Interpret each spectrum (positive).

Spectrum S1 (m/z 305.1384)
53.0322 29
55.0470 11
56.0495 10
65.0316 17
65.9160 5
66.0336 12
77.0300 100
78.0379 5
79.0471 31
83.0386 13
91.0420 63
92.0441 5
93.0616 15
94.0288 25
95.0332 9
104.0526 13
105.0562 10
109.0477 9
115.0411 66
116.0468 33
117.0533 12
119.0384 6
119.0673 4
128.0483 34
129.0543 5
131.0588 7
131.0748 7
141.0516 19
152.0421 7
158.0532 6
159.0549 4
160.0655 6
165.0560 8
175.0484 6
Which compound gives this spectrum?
Best ion formula, uncertain: C17H21O5+. This scan alone may not settle the call. Much of the strong signal is not assigned to this ion. RT 113 s.

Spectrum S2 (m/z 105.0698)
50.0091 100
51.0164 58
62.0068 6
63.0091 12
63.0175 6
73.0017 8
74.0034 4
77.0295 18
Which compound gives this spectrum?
Ion formula C8H9+; adduct and structure open. Much of the strong signal is not assigned to this ion. RT 112 s.

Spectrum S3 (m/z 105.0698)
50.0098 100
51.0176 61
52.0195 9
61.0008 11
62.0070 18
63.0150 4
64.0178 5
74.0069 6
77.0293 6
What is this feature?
Ion formula C8H9+; adduct and structure open. Much of the strong signal is not assigned to this ion. RT 111 s.

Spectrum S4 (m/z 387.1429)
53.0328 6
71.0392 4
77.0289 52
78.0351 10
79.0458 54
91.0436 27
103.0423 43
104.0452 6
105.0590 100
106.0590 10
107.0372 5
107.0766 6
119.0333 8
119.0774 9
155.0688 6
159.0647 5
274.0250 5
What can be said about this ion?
Best ion formula, uncertain: C19H24NaO7+. Another ion of the same compound would help confirm this. Much of the strong signal is not assigned to this ion. RT 114 s.

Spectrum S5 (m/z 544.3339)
55.0542 24 C4H7+
56.0478 6 C3H6N+
57.0333 13 C3H5O+
58.0666 8
59.0462 9
60.0804 23 C3H10N+
62.9800 7
67.0527 10
69.0680 14
70.0604 4
71.0714 19
72.0799 100 C4H10N+
73.0835 5
81.0691 10 C6H9+
83.0839 8 C6H11+
86.0602 8 C4H8NO+
86.0950 78 C5H12N+
93.0690 4 C7H9+
97.0623 5 C4H10NaO+
104.1058 96 C5H14NO+
105.1104 7
109.1041 5
146.9827 4
419.4332 8
What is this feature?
A weak lead: LPC 18:1, C26H52NO7P, [M+Na]+. This scan alone may not settle the call. (p = 0.57). RT 108 s.

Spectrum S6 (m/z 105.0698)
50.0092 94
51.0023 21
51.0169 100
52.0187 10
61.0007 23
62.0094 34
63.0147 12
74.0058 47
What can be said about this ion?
Ion formula C8H9+; adduct and structure open. Much of the strong signal is not assigned to this ion. RT 112 s.

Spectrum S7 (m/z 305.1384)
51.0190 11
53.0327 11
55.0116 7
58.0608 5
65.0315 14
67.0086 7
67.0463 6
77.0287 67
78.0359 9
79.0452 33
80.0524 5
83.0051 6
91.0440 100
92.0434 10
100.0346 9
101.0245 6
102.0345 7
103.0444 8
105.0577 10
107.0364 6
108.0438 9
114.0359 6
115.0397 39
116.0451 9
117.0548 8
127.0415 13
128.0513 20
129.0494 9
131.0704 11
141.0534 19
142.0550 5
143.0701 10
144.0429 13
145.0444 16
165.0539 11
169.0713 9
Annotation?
Best ion formula, uncertain: C17H21O5+. This scan alone may not settle the call. Much of the strong signal is not assigned to this ion. RT 113 s.

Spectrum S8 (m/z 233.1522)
51.0225 37 C4H3+
53.0399 9 C4H5+
62.0129 19
63.0242 11 C5H3+
65.0373 33 C5H5+
67.0453 12
67.0538 15 C5H7+
74.0131 28
75.0191 14
77.0374 100 C6H5+
79.0538 43 C6H7+
80.0544 10
89.0374 20 C7H5+
91.0532 36 C7H7+
92.0555 19
96.9855 5
98.9816 12
102.0468 16
105.0708 8 C8H9+
107.9815 16
110.9829 16
115.0543 56 C9H7+
116.0564 17
118.0702 11
119.0840 6 C9H11+
126.0472 14
127.0533 19 C10H7+
128.0593 32
132.0482 5
141.0663 12
144.0585 6
152.0658 18
153.0728 22
165.0723 16
209.1628 10
What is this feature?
Best ion formula, uncertain: C15H21O2+. (p = 0.78). RT 108 s.

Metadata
Sample origin: Antarctic bacteria
Mass spectrometer: Agilent QTOF
Sample: medium: ES
Project: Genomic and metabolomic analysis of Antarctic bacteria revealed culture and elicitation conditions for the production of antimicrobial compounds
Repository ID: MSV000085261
